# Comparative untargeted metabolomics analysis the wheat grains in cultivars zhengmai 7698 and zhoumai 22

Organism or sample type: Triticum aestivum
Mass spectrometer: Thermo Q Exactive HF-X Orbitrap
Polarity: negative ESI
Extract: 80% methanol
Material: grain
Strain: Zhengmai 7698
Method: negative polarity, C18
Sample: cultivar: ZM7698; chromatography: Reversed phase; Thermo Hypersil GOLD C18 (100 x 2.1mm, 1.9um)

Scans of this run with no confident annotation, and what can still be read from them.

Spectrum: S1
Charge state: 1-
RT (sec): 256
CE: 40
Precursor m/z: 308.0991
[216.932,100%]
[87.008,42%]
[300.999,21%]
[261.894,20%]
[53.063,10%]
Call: Tentative composition C11H18NO9-. This scan alone may not settle the call. Some main peaks are unassigned, so the spectrum may be mixed. The spectrum may be mixed.

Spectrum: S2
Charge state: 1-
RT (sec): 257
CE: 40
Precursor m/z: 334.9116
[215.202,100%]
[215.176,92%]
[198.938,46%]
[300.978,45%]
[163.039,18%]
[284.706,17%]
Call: Likely inorganic or metal-containing ion. This scan alone may not settle the call. (p = 0.78)

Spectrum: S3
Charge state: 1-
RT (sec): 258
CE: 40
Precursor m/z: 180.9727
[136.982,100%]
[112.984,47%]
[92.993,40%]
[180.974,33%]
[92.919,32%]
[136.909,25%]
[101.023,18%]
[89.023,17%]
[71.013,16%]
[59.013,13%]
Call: Likely inorganic or metal-containing ion. (p = 0.80)

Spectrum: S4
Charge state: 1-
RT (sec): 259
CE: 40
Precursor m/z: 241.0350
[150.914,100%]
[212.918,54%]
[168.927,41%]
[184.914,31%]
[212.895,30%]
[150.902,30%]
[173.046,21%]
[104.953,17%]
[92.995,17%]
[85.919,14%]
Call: Likely inorganic or metal-containing ion. (p = 0.80) The spectrum may be mixed.

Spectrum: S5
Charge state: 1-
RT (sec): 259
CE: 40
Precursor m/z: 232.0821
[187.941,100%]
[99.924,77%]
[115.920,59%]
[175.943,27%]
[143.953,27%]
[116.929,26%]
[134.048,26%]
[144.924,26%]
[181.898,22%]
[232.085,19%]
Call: Likely inorganic or metal-containing ion. (p = 0.80) The spectrum may be mixed.

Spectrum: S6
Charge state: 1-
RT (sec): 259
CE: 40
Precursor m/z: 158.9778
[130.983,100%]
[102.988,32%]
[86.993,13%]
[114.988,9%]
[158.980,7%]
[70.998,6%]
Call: Likely magnesium adduct ion: MgC3H3O6-. (p = 0.86)

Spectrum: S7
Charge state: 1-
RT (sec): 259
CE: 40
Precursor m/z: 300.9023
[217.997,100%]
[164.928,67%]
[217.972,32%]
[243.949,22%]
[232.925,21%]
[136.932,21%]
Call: Likely inorganic or metal-containing ion. (p = 0.65) The spectrum may be mixed.

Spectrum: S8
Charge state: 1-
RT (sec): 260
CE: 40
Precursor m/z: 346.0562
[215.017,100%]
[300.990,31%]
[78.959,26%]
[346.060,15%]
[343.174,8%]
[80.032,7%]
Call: [M-H]- of C10H14N5O7P; a weak lead is adenosine 5'-monophosphate, Nc1ncnc2c1ncn2C1OC(COP(=O)(O)O)C(O)C1O or something close to it. This scan alone may not settle the call. (p = 0.61).
Ranked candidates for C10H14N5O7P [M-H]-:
- 0.26 adenosine 5'-monophosphate, Nc1ncnc2c1ncn2C1OC(COP(=O)(O)O)C(O)C1O
- 0.13 2'-Adenylic acid, Nc1ncnc2c1ncn2C1OC(CO)C(O)C1OP(=O)(O)O
- 0.11 2'-Deoxyguanosine 5'-monophosphate, Nc1nc(O)c2ncn(C3CC(O)C(COP(=O)(O)O)O3)c2n1
- 0.05 3'-AMP, Nc1ncnc2c1ncn2C1OC(CO)C(OP(=O)(O)O)C1O
- 0.04 9-(5-O-phosphono-ribofuranosyl)-9H-purin-2-amine, Nc1ncc2ncn(C3OC(COP(=O)(O)O)C(O)C3O)c2n1
- 0.41 other
Annotated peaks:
- 78.959 O3P-

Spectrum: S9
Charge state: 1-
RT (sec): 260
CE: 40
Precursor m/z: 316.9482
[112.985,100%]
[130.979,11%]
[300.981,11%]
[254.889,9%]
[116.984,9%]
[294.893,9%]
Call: Likely inorganic or metal-containing ion. (p = 0.65)

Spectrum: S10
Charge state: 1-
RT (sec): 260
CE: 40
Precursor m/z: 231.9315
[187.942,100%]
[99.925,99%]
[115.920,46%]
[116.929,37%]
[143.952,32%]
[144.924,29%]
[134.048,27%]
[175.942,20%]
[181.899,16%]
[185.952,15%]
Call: Likely inorganic or metal-containing ion. (p = 0.80)

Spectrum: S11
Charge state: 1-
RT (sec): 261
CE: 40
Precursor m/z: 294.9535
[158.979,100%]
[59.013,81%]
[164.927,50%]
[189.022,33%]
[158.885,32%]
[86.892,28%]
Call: Likely inorganic or metal-containing ion. (p = 0.65) The spectrum may be mixed.

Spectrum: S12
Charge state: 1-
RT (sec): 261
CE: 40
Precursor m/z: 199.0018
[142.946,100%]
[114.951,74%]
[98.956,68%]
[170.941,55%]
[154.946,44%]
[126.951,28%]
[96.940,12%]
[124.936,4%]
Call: Likely inorganic or metal-containing ion. (p = 0.80) The spectrum may be mixed.

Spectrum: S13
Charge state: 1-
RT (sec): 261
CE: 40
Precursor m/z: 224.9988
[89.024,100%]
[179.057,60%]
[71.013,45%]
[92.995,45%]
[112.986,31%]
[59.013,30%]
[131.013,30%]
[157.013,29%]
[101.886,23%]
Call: No confident match or formula. The spectrum may be mixed.

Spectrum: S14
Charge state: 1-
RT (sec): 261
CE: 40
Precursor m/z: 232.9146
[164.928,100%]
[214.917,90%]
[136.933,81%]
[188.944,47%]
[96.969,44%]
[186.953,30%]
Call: Likely inorganic or metal-containing ion. (p = 0.80) The spectrum may be mixed.

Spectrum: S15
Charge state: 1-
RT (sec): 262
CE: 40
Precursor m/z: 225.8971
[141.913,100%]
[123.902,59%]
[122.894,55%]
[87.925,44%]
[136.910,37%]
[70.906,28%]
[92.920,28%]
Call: Likely inorganic or metal-containing ion. (p = 0.80)

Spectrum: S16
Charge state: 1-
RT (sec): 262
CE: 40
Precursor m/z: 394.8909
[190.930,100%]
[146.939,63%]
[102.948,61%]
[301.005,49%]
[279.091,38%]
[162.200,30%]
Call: Likely inorganic or metal-containing ion. (p = 0.80)

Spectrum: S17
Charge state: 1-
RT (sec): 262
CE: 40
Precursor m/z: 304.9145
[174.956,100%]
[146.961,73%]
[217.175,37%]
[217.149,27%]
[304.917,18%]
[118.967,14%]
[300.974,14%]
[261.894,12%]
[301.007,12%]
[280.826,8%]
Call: Likely inorganic or metal-containing ion. (p = 0.80)

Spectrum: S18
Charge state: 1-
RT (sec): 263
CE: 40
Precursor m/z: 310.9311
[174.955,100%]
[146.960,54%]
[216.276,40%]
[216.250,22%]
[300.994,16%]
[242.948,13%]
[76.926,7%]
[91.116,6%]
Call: Likely inorganic or metal-containing ion. (p = 0.80)

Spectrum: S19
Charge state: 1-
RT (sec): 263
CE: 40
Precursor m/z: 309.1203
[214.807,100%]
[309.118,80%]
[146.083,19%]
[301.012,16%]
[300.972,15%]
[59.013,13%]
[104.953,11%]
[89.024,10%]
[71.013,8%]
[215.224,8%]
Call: Tentative composition C12H21O9-. This scan alone may not settle the call. Some main peaks are unassigned, so the spectrum may be mixed.

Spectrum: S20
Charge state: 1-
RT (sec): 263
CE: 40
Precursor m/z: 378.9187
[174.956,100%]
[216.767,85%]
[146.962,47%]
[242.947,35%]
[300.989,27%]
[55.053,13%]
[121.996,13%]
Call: Likely inorganic or metal-containing ion. (p = 0.80)

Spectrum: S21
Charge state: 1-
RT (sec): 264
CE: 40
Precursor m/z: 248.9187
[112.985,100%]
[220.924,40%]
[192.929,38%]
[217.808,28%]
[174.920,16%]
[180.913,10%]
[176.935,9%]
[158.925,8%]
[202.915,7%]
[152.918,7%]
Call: Likely inorganic or metal-containing ion. (p = 0.80) The spectrum may be mixed.

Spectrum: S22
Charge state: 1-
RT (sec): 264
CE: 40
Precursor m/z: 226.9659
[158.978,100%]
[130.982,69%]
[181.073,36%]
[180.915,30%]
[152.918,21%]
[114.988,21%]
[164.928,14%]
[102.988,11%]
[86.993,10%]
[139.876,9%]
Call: Likely inorganic or metal-containing ion. (p = 0.80) The spectrum may be mixed.

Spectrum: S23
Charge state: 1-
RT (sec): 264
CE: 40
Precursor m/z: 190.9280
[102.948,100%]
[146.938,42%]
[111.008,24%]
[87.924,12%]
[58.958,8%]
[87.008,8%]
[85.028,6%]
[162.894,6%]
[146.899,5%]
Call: Likely inorganic or metal-containing ion. (p = 0.80)

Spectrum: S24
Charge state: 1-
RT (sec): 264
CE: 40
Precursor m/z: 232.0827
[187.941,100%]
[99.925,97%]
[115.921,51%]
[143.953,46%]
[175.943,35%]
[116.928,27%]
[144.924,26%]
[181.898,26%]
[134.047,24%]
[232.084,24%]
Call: Likely inorganic or metal-containing ion. (p = 0.80) The spectrum may be mixed.

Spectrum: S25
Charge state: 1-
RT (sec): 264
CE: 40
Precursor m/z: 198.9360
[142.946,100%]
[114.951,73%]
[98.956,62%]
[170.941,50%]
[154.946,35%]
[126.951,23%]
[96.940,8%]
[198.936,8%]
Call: Likely inorganic or metal-containing ion. (p = 0.80)

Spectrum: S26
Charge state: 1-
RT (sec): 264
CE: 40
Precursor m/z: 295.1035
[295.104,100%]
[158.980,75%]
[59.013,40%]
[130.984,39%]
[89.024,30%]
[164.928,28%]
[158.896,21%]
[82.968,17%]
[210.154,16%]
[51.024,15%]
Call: No annotation.

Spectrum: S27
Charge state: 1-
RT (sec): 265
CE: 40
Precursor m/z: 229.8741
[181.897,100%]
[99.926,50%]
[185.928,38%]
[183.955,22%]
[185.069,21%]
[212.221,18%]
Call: Likely inorganic or metal-containing ion. (p = 0.80) The spectrum may be mixed.

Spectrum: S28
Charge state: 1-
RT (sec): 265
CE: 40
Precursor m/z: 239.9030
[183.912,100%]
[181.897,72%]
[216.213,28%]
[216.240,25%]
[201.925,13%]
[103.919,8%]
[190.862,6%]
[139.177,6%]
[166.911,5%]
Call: Likely inorganic or metal-containing ion. (p = 0.80)

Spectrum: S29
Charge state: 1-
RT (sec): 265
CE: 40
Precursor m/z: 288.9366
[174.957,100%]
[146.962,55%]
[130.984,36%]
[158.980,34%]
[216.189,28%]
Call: Likely inorganic or metal-containing ion. (p = 0.80)

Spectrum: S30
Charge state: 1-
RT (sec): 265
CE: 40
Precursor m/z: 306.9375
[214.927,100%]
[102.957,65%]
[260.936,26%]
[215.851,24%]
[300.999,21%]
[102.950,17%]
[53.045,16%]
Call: Likely inorganic or metal-containing ion. (p = 0.80) The spectrum may be mixed.
